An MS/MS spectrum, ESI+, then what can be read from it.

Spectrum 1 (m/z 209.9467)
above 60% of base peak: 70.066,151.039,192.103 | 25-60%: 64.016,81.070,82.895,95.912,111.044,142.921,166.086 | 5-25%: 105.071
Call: Unknown. Elutes at 3.7 min.

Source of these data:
Mass spectrometer: Q Exactive
Study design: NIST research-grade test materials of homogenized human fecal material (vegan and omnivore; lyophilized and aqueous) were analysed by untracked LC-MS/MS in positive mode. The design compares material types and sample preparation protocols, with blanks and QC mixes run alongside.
Run type: blank
Method: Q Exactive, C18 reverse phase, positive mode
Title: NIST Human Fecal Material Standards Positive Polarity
